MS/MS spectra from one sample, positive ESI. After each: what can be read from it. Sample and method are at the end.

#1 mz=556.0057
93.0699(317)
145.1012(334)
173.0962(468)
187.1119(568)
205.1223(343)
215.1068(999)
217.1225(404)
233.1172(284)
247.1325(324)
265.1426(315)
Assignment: Fragments with one fitting formula: 145.1012 C11H13+, 93.0699 C7H9+. No formula scored well. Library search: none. It comes off at 9.6 min.

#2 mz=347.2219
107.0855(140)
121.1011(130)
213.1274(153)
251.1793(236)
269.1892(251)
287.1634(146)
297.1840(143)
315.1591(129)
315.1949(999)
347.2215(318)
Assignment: Likely formula C21H30O4 ([M+H]+, ion C21H31O4+). Estimated probability 0.89. It comes off at 9.6 min.
Assigned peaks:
- 347.2215: C21H31O4+ (precursor)
- 315.1949: C20H27O3+
- 297.1840: C20H25O2+
- 287.1634: C18H23O3+
- 269.1892: C19H25O+
- 251.1793: C19H23+
- 213.1274: C15H17O+
- 121.1011: C9H13+
- 107.0855: C8H11+

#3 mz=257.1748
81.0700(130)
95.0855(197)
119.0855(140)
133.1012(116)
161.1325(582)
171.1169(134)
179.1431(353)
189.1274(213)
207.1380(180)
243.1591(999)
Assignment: A weak lead: FA 13:2;O2 methyl ester, C14H24O4, [M+H]+. Estimated probability 0.56. It comes off at 9.6 min.
Assigned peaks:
- 243.1591: C13H23O4+
- 207.1380: C13H19O2+
- 189.1274: C13H17O+
- 179.1431: C12H19O+
- 171.1169: C13H15+
- 161.1325: C12H17+
- 133.1012: C10H13+
- 119.0855: C9H11+
- 95.0855: C7H11+
- 81.0700: C6H9+

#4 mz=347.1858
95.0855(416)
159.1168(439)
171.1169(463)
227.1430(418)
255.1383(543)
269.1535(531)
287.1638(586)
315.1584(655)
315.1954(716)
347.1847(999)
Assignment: Composition C20H27O5+; not identified further. Estimated probability 1.00. It comes off at 9.6 min.
Assigned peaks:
- 347.1847: C20H27O5+ (precursor)
- 315.1584: C19H23O4+
- 287.1638: C18H23O3+
- 269.1535: C18H21O2+
- 255.1383: C17H19O2+
- 227.1430: C16H19O+
- 171.1169: C13H15+
- 159.1168: C12H15+
- 95.0855: C7H11+

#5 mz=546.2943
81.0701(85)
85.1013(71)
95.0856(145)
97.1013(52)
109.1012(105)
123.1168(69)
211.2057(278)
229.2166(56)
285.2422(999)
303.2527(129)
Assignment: A weak lead: SQMG 14:0, C23H44O11S, [M+NH4]+. Estimated probability 0.66. It comes off at 9.7 min.
Assigned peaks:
- 303.2527: C17H35O4+
- 285.2422: C17H33O3+
- 229.2166: C14H29O2+
- 211.2057: C14H27O+
- 123.1168: C9H15+
- 109.1012: C8H13+
- 97.1013: C7H13+
- 95.0856: C7H11+
- 85.1013: C6H13+
- 81.0701: C6H9+

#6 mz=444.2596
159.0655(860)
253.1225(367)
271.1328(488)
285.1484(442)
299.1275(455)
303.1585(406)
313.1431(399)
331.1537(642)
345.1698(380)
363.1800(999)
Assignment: Best ion formula, uncertain: C22H38NO8+. Another ion of the same compound would help confirm this. Estimated probability 0.56. It comes off at 9.8 min.
Assigned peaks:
- 363.1800: C20H27O6+
- 345.1698: C20H25O5+
- 331.1537: C19H23O5+
- 313.1431: C19H21O4+
- 159.0655: C7H11O4+

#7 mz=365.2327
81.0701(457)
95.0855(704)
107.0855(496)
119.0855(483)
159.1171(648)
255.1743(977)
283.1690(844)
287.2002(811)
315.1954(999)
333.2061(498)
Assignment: Likely formula C21H32O5 ([M+H]+, ion C21H33O5+). Estimated probability 0.85. It comes off at 9.8 min.
Assigned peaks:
- 333.2061: C20H29O4+
- 315.1954: C20H27O3+
- 287.2002: C19H27O2+
- 283.1690: C19H23O2+
- 255.1743: C18H23O+
- 159.1171: C12H15+
- 119.0855: C9H11+
- 107.0855: C8H11+
- 95.0855: C7H11+
- 81.0701: C6H9+

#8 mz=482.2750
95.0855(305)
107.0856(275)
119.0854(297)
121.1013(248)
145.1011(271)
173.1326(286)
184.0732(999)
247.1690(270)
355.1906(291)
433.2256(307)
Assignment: Fragments with one fitting formula: 173.1326 C13H17+, 145.1011 C11H13+, 121.1013 C9H13+, 119.0854 C9H11+, 107.0856 C8H11+, 95.0855 C7H11+. No formula scored well. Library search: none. It comes off at 9.8 min.

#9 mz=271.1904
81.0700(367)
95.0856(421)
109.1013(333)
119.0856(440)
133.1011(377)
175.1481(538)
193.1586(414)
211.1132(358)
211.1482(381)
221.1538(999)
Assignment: Likely formula C15H26O4 ([M+H]+, ion C15H27O4+). A better scan would help confirm this. Estimated probability 0.80. It comes off at 9.8 min.
Assigned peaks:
- 221.1538: C14H21O2+
- 193.1586: C13H21O+
- 175.1481: C13H19+
- 133.1011: C10H13+
- 119.0856: C9H11+
- 109.1013: C8H13+
- 95.0856: C7H11+
- 81.0700: C6H9+

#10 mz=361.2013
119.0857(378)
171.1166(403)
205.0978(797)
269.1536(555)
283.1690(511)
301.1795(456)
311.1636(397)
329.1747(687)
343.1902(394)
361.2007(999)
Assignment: Composition C21H29O5+; not identified further. Estimated probability 1.00. It comes off at 9.9 min.
Assigned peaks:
- 361.2007: C21H29O5+ (precursor)
- 343.1902: C21H27O4+
- 329.1747: C20H25O4+
- 311.1636: C20H23O3+
- 301.1795: C19H25O3+
- 283.1690: C19H23O2+
- 269.1536: C18H21O2+
- 171.1166: C13H15+
- 119.0857: C9H11+

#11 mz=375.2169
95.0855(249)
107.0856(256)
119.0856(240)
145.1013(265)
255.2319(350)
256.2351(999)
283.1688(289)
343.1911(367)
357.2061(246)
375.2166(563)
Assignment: Composition C22H31O5+; not identified further. Estimated probability 1.00. It comes off at 9.9 min.
Assigned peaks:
- 375.2166: C22H31O5+ (precursor)
- 357.2061: C22H29O4+
- 343.1911: C21H27O4+
- 283.1688: C19H23O2+
- 145.1013: C11H13+
- 119.0856: C9H11+
- 107.0856: C8H11+
- 95.0855: C7H11+

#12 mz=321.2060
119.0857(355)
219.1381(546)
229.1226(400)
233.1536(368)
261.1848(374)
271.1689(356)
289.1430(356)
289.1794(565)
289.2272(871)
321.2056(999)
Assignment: Composition C19H29O4+; not identified further. Estimated probability 0.99. It comes off at 9.9 min.
Assigned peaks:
- 321.2056: C19H29O4+ (precursor)
- 289.1794: C18H25O3+
- 271.1689: C18H23O2+
- 261.1848: C17H25O2+
- 233.1536: C15H21O2+
- 219.1381: C14H19O2+
- 119.0857: C9H11+

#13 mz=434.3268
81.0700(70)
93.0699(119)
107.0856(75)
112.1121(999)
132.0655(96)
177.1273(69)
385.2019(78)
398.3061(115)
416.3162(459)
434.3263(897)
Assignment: Composition C26H44NO4+; not identified further. A better scan would help confirm this. Estimated probability 0.94. It comes off at 9.9 min.
Assigned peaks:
- 434.3263: C26H44NO4+ (precursor)
- 416.3162: C26H42NO3+
- 398.3061: C26H40NO2+
- 177.1273: C12H17O+
- 132.0655: C5H10NO3+
- 112.1121: C7H14N+
- 107.0856: C8H11+
- 93.0699: C7H9+
- 81.0700: C6H9+

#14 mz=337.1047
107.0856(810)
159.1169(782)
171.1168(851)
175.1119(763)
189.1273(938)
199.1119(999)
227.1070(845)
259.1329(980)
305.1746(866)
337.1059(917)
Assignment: Best ion formula, uncertain: C15H22KO6+. Estimated probability 0.52. It comes off at 10.0 min.
Assigned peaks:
- 337.1059: C15H22KO6+ (precursor)
- 227.1070: C15H15O2+
- 199.1119: C14H15O+
- 189.1273: C13H17O+
- 175.1119: C12H15O+
- 171.1168: C13H15+
- 159.1169: C12H15+
- 107.0856: C8H11+

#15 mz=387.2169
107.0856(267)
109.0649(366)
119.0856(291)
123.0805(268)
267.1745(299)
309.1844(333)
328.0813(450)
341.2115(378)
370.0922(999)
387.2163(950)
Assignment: Best ion formula, uncertain: C23H31O5+. Estimated probability 0.82. It comes off at 10.0 min.
Assigned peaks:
- 387.2163: C23H31O5+ (precursor)
- 341.2115: C22H29O3+
- 309.1844: C21H25O2+
- 267.1745: C19H23O+
- 123.0805: C8H11O+
- 119.0856: C9H11+
- 109.0649: C7H9O+
- 107.0856: C8H11+

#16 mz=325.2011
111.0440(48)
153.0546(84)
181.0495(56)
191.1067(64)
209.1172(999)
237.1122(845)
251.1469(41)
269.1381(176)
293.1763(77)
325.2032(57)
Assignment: Likely formula C18H28O5 ([M+H]+, ion C18H29O5+). Estimated probability 0.83. It comes off at 10.1 min.
Assigned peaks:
- 325.2032: C18H29O5+ (precursor)
- 269.1381: C14H21O5+
- 237.1122: C13H17O4+
- 209.1172: C12H17O3+
- 191.1067: C12H15O2+
- 181.0495: C9H9O4+
- 153.0546: C8H9O3+
- 111.0440: C6H7O2+

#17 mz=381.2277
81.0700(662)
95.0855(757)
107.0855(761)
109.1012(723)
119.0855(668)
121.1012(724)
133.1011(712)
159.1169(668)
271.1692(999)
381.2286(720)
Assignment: Likely formula C21H32O6 ([M+H]+, ion C21H33O6+). Estimated probability 0.85. It comes off at 10.1 min.
Assigned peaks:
- 381.2286: C21H33O6+ (precursor)
- 271.1692: C18H23O2+
- 159.1169: C12H15+
- 133.1011: C10H13+
- 121.1012: C9H13+
- 119.0855: C9H11+
- 109.1012: C8H13+
- 107.0855: C8H11+
- 95.0855: C7H11+
- 81.0700: C6H9+

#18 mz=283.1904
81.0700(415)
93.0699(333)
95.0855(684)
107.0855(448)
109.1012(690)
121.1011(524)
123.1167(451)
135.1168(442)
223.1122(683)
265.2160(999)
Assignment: Likely formula C16H26O4 ([M+H]+, ion C16H27O4+). Estimated probability 0.79. It comes off at 10.1 min.
Assigned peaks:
- 135.1168: C10H15+
- 123.1167: C9H15+
- 121.1011: C9H13+
- 109.1012: C8H13+
- 107.0855: C8H11+
- 95.0855: C7H11+
- 93.0699: C7H9+
- 81.0700: C6H9+

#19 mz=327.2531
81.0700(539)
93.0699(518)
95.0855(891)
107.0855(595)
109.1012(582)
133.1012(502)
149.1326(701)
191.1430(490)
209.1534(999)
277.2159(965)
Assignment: Likely formula C19H34O4 ([M+H]+, ion C19H35O4+). Estimated probability 0.85. It comes off at 10.2 min.
Assigned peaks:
- 277.2159: C18H29O2+
- 209.1534: C13H21O2+
- 149.1326: C11H17+
- 133.1012: C10H13+
- 109.1012: C8H13+
- 107.0855: C8H11+
- 95.0855: C7H11+
- 93.0699: C7H9+
- 81.0700: C6H9+

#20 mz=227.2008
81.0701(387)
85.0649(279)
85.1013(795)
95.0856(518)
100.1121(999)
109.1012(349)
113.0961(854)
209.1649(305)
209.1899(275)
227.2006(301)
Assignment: Likely formula C14H26O2 ([M+H]+, ion C14H27O2+). Estimated probability 0.85. It comes off at 10.2 min.
Assigned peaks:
- 227.2006: C14H27O2+ (precursor)
- 209.1899: C14H25O+
- 113.0961: C7H13O+
- 109.1012: C8H13+
- 95.0856: C7H11+
- 85.1013: C6H13+
- 85.0649: C5H9O+
- 81.0701: C6H9+

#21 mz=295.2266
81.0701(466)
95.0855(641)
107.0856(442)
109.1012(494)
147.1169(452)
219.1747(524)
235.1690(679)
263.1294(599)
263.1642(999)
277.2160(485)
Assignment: Composition C18H31O3+; not identified further. Estimated probability 1.00. It comes off at 10.2 min.
Assigned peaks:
- 277.2160: C18H29O2+
- 235.1690: C15H23O2+
- 219.1747: C15H23O+
- 147.1169: C11H15+
- 109.1012: C8H13+
- 107.0856: C8H11+
- 95.0855: C7H11+
- 81.0701: C6H9+

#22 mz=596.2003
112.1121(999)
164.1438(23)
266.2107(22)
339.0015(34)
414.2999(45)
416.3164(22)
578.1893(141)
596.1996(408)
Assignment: Mass differences fit H2O to 578.1893. Fragments with one fitting formula: 112.1121 C7H14N+. No formula scored well. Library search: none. It comes off at 10.2 min.

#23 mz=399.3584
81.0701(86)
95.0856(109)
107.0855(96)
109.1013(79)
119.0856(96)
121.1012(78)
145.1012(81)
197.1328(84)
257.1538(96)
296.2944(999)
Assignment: Likely pendecamaine, CCCCCCCCCCCCCCCC(=O)NCCC[N+](C)(C)CC(=O)[O-] or a close isomer (C23H46N2O3, [M+H]+). Estimated probability 0.83. It comes off at 10.2 min.
Assigned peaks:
- 296.2944: C19H38NO+
- 197.1328: C15H17+
- 145.1012: C11H13+
- 121.1012: C9H13+
- 119.0856: C9H11+
- 109.1013: C8H13+
- 107.0855: C8H11+
- 95.0856: C7H11+
- 81.0701: C6H9+
Structure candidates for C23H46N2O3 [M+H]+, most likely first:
- pendecamaine, CCCCCCCCCCCCCCCC(=O)NCCC[N+](C)(C)CC(=O)[O-] (0.83)
- none of these (0.17)

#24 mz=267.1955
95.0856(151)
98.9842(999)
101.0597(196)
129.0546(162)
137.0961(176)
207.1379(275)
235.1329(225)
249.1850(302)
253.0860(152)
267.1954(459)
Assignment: Composition C16H27O3+; not identified further. Estimated probability 0.91. It comes off at 10.2 min.
Assigned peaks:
- 267.1954: C16H27O3+ (precursor)
- 249.1850: C16H25O2+
- 207.1379: C13H19O2+
- 137.0961: C9H13O+
- 129.0546: C6H9O3+
- 101.0597: C5H9O2+
- 95.0856: C7H11+

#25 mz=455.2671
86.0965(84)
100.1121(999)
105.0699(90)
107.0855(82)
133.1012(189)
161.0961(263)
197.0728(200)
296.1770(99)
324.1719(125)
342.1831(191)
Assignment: Fragments with one fitting formula: 133.1012 C10H13+, 107.0855 C8H11+, 105.0699 C8H9+, 100.1121 C6H14N+, 86.0965 C5H12N+. No formula scored well. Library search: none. It comes off at 10.2 min.

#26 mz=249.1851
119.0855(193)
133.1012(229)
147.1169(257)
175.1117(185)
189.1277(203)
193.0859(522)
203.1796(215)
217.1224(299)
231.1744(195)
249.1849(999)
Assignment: Composition C16H25O2+; not identified further. Estimated probability 1.00. It comes off at 10.3 min.
Assigned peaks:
- 249.1849: C16H25O2+ (precursor)
- 231.1744: C16H23O+
- 203.1796: C15H23+
- 189.1277: C13H17O+
- 175.1117: C12H15O+
- 147.1169: C11H15+
- 133.1012: C10H13+
- 119.0855: C9H11+

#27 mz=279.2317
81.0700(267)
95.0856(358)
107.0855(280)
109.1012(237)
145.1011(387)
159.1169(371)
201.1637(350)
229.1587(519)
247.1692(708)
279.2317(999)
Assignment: Composition C18H31O2+; not identified further. Estimated probability 1.00. It comes off at 10.4 min.
Assigned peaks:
- 279.2317: C18H31O2+ (precursor)
- 201.1637: C15H21+
- 145.1011: C11H13+
- 109.1012: C8H13+
- 107.0855: C8H11+
- 95.0856: C7H11+
- 81.0700: C6H9+

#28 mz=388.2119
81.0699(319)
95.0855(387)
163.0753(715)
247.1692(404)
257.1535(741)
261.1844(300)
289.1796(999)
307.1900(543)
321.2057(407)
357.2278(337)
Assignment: Likely formula C22H26O5 ([M+NH4]+, ion C22H30NO5+). Estimated probability 0.82. It comes off at 10.4 min.
Assigned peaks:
- 321.2057: C19H29O4+
- 307.1900: C18H27O4+
- 289.1796: C18H25O3+
- 261.1844: C17H25O2+
- 257.1535: C17H21O2+
- 247.1692: C16H23O2+
- 163.0753: C10H11O2+
- 95.0855: C7H11+
- 81.0699: C6H9+

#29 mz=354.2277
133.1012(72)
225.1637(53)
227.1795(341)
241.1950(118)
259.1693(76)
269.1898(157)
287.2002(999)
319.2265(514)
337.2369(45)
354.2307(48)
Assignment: Best ion formula, uncertain: C19H32NO5+. It comes off at 10.5 min.

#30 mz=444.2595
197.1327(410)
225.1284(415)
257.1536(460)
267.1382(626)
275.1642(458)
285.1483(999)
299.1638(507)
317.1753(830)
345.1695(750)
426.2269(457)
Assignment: Likely formula C22H34O8 ([M+NH4]+, ion C22H38NO8+). Estimated probability 0.97. It comes off at 10.5 min.
Assigned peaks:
- 345.1695: C20H25O5+
- 317.1753: C19H25O4+
- 299.1638: C19H23O3+
- 197.1327: C15H17+

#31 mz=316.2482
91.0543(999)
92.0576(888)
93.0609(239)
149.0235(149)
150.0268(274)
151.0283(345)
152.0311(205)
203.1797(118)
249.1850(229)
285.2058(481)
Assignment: Best ion formula, uncertain: C17H34NO4+. Another ion of the same compound would help confirm this. It comes off at 10.5 min.

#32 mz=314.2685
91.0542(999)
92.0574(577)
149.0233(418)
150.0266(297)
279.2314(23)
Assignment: Best ion formula, uncertain: C18H36NO3+. A better scan would help confirm this. It comes off at 10.5 min.

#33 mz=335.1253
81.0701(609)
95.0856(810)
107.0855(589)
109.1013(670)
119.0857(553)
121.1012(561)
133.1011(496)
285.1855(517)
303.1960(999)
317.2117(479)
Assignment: Composition C19H20NaO4+; not identified further. Class: Benzene and substituted derivatives. Another ion of the same compound would help confirm this. Estimated probability 0.98. It comes off at 10.5 min.
Assigned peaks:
- 133.1011: C10H13+
- 121.1012: C9H13+
- 119.0857: C9H11+
- 109.1013: C8H13+
- 107.0855: C8H11+
- 95.0856: C7H11+
- 81.0701: C6H9+

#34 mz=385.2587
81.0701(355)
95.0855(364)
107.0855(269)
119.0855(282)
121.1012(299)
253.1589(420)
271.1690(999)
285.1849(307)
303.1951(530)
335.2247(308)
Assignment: Best ion formula, uncertain: C21H37O6+. Another ion of the same compound would help confirm this. Estimated probability 0.84. It comes off at 10.6 min.
Assigned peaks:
- 303.1951: C19H27O3+
- 285.1849: C19H25O2+
- 271.1690: C18H23O2+
- 253.1589: C18H21O+
- 121.1012: C9H13+
- 119.0855: C9H11+
- 107.0855: C8H11+
- 95.0855: C7H11+
- 81.0701: C6H9+

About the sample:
Source given for the study: environmental samples
MS platform: Q Exactive
Sample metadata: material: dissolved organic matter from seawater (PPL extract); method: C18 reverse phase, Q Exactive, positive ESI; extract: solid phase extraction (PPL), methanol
Dataset: Lab ETNP 2017 and 2018
